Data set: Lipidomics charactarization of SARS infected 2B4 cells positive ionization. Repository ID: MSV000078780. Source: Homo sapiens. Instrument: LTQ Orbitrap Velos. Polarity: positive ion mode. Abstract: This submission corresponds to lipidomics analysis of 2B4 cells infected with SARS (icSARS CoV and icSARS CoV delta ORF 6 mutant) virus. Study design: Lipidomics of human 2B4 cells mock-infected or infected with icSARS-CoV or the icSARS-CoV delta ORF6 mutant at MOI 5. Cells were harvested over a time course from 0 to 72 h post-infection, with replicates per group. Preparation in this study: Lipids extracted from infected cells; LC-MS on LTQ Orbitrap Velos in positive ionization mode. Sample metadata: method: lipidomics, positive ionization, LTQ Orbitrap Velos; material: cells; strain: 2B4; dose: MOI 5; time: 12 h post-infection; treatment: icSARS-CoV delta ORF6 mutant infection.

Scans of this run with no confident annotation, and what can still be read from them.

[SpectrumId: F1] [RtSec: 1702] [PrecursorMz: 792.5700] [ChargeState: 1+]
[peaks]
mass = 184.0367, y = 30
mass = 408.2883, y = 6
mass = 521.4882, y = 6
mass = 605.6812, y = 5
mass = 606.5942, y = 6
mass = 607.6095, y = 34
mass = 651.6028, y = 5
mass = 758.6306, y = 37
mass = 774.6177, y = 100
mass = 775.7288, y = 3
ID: Ion formula probably C42H83NO10P+. This scan alone may not settle the call. Some main peaks are unassigned, so the spectrum may be mixed.

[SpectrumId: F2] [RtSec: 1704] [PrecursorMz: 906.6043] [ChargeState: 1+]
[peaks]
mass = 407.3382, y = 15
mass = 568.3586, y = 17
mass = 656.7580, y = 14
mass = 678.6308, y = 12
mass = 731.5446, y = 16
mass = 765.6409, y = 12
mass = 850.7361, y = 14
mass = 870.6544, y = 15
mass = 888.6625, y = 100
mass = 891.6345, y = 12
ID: Ion formula probably C47H89NO13P+. Some main peaks are unassigned, so the spectrum may be mixed.

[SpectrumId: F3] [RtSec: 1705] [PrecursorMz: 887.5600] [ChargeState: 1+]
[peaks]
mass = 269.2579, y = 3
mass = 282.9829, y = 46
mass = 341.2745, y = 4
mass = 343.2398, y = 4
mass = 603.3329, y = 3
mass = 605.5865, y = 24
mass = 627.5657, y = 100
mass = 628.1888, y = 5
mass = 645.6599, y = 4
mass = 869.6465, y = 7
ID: Ion formula probably C47H84O13P+. This scan alone may not settle the call.

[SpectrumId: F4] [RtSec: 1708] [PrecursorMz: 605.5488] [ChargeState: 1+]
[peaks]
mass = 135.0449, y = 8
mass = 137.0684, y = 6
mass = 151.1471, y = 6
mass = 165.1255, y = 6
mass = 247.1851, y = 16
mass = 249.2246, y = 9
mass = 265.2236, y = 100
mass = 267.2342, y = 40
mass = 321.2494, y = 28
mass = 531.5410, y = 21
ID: Composition C39H73O4+; not identified further. This scan alone may not settle the call.

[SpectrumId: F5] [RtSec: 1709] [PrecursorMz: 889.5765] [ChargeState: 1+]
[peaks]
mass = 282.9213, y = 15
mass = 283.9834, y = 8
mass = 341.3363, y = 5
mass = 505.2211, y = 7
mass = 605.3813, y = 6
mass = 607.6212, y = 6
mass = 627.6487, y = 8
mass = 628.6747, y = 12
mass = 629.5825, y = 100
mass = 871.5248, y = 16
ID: Ion formula probably C47H86O13P+. This scan alone may not settle the call.

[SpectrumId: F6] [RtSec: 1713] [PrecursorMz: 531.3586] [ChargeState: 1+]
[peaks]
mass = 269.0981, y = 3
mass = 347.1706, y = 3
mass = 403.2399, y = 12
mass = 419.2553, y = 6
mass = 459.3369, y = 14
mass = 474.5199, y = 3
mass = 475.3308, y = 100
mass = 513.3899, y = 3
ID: Ion formula probably C32H52O4P+. Class: Benzene and substituted derivatives. This scan alone may not settle the call. Confidence 0.73.
Candidates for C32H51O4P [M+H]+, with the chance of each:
- CC(C)(C)c1ccc(OP(OCCCCO)Oc2ccc(C(C)(C)C)cc2C(C)(C)C)c(C(C)(C)C)c1 (in silico): 0.10
- something else: 0.90
Peaks:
- 475.3308 C29H48O3P+ (C3H4O lost)
- 403.2399 C24H36O3P+

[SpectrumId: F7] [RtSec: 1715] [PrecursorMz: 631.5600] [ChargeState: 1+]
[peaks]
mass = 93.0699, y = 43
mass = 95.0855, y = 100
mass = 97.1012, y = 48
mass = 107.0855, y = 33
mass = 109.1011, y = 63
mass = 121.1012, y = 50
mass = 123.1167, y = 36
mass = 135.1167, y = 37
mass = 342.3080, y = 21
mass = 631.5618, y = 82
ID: Tentative formulas, best first: C36H75N2O6+, score 0.70. Under C36H75N2O6+: assigned ions: 135.1167 C10H15+, 123.1167 C9H15+, 121.1012 C9H13+, 109.1011 C8H13+, 107.0855 C8H11+, 97.1012 C7H13+, 95.0855 C7H11+, 93.0699 C7H9+.

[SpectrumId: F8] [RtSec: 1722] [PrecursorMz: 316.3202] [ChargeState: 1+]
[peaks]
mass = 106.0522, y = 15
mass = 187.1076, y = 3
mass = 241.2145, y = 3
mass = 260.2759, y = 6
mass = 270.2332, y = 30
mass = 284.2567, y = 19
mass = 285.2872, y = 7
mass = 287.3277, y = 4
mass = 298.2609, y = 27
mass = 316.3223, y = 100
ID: Ion formula probably C19H42NO2+.

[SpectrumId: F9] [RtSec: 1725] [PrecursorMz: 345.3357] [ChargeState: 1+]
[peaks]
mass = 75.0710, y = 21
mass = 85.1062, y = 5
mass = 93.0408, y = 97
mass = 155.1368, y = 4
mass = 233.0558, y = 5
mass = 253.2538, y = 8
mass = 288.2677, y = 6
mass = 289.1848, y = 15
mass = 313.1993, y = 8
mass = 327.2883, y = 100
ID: Ion formula probably C21H45O3+. Some main peaks are unassigned, so the spectrum may be mixed.

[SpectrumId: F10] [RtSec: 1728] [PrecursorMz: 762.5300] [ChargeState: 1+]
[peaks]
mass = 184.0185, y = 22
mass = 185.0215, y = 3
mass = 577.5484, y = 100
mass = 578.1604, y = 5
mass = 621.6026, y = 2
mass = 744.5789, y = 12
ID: Ion formula probably C40H77NO10P+. This scan alone may not settle the call. Confidence 0.73.

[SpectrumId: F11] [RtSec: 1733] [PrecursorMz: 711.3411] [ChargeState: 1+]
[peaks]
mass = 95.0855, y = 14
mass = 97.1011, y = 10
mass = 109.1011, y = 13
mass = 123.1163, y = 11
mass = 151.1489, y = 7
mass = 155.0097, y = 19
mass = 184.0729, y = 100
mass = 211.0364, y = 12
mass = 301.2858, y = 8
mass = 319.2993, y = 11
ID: Low-mass fragments fit 123.1163 C9H15+, 109.1011 C8H13+, 97.1011 C7H13+, 95.0855 C7H11+.

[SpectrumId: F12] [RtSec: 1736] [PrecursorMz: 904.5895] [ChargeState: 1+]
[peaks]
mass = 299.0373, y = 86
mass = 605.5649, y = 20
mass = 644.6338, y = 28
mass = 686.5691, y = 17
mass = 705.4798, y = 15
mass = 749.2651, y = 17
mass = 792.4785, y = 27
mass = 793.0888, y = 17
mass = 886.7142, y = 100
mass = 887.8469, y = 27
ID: Ion formula probably C47H87NO13P+. Confidence 0.58.
Peaks:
- 792.4785 C40H73O13P+•
- 686.5691 C43H76NO5+
- 644.6338 C43H82NO2+
- 299.0373 C5H16O12P+

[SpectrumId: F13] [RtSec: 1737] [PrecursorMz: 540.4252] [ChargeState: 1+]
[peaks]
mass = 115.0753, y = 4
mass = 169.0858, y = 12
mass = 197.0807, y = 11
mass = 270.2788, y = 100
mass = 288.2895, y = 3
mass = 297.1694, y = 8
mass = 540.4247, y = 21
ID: Ion formula probably C31H58NO6+. This scan alone may not settle the call. Confidence 0.76.
Peaks:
- 540.4247 precursor
- 297.1694 C16H25O5+
- 270.2788 C17H36NO+
- 197.0807 C10H13O4+
- 169.0858 C9H13O3+

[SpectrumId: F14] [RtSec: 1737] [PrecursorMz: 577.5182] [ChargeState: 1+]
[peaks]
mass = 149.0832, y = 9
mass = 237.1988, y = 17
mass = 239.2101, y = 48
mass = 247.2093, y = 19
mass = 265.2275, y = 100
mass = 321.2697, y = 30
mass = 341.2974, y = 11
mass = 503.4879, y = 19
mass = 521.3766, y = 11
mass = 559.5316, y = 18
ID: Composition C37H69O4+; not identified further. This scan alone may not settle the call. Some main peaks are unassigned, so the spectrum may be mixed.

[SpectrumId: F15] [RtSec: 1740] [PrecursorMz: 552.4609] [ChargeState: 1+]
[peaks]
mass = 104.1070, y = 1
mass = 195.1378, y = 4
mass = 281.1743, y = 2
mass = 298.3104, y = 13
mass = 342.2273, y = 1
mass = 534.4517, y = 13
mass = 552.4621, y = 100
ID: Ion formula probably C33H62NO5+. This scan alone may not settle the call. Confidence 0.75.
Peaks:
- 552.4621 precursor
- 534.4517 C33H60NO4+ (H2O lost)
- 342.2273 C18H32NO5+
- 298.3104 C19H40NO+
- 281.1743 C16H25O4+
- 195.1378 C12H19O2+
- 104.1070 C5H14NO+

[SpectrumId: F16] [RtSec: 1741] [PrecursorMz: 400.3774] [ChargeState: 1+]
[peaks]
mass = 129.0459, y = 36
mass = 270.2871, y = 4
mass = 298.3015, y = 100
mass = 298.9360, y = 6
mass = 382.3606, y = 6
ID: Ion formula probably C24H50NO3+. This scan alone may not settle the call. Some main peaks are unassigned, so the spectrum may be mixed.

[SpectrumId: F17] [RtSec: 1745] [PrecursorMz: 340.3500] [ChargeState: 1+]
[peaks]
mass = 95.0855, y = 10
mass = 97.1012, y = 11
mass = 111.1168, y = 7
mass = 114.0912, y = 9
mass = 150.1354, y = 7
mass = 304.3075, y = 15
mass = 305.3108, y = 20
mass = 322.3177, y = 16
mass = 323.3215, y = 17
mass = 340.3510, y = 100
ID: Low-mass fragments fit 114.0912 C6H12NO+, 111.1168 C8H15+, 97.1012 C7H13+, 95.0855 C7H11+.

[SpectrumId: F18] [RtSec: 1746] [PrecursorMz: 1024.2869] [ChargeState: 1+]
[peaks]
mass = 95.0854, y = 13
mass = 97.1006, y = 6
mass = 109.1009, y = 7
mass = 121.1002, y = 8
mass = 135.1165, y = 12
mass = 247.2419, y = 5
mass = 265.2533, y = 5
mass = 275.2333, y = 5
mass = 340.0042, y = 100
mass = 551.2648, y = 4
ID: Low-mass fragments fit 135.1165 C10H15+, 109.1009 C8H13+, 97.1006 C7H13+, 95.0854 C7H11+.

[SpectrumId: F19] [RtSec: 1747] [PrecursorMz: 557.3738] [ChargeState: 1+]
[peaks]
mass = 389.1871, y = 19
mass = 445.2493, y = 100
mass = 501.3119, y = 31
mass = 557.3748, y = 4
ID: Losses from the precursor: C4H8 to 501.3119. Tentative formulas, best first: C34H54O4P+, score 0.41.

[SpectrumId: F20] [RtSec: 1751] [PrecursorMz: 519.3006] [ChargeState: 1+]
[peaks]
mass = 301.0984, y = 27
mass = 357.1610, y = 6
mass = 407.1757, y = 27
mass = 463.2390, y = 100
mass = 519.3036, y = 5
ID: Losses from the precursor: C4H8 to 463.2390. Tentative formulas, best first: C33H44O3P+, score 0.34.

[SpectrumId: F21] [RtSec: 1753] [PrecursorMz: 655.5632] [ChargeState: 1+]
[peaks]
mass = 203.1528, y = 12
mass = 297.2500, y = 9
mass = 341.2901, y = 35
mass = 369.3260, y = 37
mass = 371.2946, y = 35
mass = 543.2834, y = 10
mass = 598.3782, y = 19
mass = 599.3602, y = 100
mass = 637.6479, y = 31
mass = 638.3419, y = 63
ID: Composition C43H75O4+; not identified further. This scan alone may not settle the call. Some main peaks are unassigned, so the spectrum may be mixed.

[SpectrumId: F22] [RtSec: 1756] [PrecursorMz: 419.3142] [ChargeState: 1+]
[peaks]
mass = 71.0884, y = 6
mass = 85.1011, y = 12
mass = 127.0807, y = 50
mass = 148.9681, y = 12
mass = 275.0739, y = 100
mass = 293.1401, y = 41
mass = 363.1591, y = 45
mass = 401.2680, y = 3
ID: Composition C26H43O4+; not identified further. This scan alone may not settle the call. Some main peaks are unassigned, so the spectrum may be mixed.

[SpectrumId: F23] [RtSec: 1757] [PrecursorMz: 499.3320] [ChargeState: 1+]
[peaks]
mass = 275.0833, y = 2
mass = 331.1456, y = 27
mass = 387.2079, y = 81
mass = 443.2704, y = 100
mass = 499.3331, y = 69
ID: Ion formula probably C31H48O3P+. Class: Benzene and substituted derivatives. Confidence 0.59.
Peaks:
- 499.3331 precursor
- 443.2704 C27H40O3P+ (C4H8 lost)
- 387.2079 C23H32O3P+
- 331.1456 C19H24O3P+

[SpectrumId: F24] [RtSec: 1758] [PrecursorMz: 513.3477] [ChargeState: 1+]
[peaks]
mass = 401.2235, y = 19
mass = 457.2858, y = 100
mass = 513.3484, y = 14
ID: Ion formula probably C32H50O3P+. Confidence 0.72.
Candidates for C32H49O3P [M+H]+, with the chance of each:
- CC(C)COp1oc2c(C(C)(C)C)cc(C(C)(C)C)cc2c2cc(C(C)(C)C)cc(C(C)(C)C)c2o1: 0.12
- CCCCOp1oc2c(C(C)(C)C)cc(C(C)(C)C)cc2c2cc(C(C)(C)C)cc(C(C)(C)C)c2o1 (in silico): 0.08
- CC(C)COp1oc2c(CC(C)C)cc(CC(C)C)cc2c2cc(CC(C)C)cc(CC(C)C)c2o1: 0.04
- something else: 0.76
Peaks:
- 513.3484 precursor
- 457.2858 C28H42O3P+ (C4H8 lost)
- 401.2235 C24H34O3P+

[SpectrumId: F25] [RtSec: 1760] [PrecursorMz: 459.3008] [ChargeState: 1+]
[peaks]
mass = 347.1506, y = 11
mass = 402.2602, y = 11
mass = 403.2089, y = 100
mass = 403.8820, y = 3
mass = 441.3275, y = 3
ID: Ion formula probably C28H44O3P+. This scan alone may not settle the call. Some main peaks are unassigned, so the spectrum may be mixed.

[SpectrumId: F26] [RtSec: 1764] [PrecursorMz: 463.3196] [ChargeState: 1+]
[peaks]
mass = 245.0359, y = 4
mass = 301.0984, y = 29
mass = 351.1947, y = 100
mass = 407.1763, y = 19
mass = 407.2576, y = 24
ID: Losses from the precursor: C4H8 to 407.2576. Tentative formulas, best first: C31H43O3+, score 0.43.

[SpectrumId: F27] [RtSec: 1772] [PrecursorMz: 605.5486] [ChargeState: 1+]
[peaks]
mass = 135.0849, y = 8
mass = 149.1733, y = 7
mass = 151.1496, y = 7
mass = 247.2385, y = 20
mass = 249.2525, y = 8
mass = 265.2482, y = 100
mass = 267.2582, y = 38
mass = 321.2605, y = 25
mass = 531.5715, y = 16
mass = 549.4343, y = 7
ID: Ion formula probably C39H73O4+. Some main peaks are unassigned, so the spectrum may be mixed.

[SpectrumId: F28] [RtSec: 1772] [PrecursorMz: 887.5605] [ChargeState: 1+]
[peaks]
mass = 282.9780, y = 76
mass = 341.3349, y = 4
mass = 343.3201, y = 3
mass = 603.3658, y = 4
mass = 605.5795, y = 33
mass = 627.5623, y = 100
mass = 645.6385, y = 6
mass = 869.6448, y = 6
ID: A weak lead: PI 38:4, C47H83O13P, [M+H]+. This scan alone may not settle the call. Confidence 0.69.

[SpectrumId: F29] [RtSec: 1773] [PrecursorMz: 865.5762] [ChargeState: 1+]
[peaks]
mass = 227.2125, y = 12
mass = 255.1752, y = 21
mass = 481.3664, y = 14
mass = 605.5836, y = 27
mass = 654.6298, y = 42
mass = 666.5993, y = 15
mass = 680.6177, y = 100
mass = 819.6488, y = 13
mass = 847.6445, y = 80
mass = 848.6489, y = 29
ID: Ion formula probably C45H86O13P+. Another ion of the same compound would help confirm this.

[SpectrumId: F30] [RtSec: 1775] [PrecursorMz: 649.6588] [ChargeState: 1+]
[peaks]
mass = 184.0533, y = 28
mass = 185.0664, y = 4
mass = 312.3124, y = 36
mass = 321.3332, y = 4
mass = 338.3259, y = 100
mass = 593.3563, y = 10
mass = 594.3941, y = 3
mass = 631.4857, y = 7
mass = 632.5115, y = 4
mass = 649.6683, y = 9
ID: Ion formula probably C42H85N2O2+. This scan alone may not settle the call.

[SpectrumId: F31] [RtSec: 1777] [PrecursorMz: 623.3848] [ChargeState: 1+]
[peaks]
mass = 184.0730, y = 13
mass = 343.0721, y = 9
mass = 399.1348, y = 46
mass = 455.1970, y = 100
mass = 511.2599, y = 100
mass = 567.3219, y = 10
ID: Tentative formulas, best first: C38H56O5P+, score 0.39.

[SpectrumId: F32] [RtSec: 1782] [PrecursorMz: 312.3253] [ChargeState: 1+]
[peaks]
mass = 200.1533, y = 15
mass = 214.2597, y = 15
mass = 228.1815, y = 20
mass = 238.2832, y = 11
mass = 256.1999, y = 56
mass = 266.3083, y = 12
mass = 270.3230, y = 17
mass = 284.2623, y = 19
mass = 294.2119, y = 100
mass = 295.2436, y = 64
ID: Ion formula probably C20H42NO+. This scan alone may not settle the call.

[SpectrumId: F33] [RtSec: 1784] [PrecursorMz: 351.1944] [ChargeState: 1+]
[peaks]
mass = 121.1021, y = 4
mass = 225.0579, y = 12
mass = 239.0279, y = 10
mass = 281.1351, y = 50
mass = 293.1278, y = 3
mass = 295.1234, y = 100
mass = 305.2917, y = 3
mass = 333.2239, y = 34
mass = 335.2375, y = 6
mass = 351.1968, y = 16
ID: Composition C23H27O3+; not identified further. This scan alone may not settle the call. Some main peaks are unassigned, so the spectrum may be mixed.

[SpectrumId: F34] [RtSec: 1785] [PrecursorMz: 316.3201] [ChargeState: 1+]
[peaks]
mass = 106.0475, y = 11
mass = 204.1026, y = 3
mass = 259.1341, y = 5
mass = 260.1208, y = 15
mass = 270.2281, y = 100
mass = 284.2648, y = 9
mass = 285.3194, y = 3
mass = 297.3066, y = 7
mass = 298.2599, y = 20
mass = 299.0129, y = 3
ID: Ion formula probably C19H42NO2+. This scan alone may not settle the call. Some main peaks are unassigned, so the spectrum may be mixed.
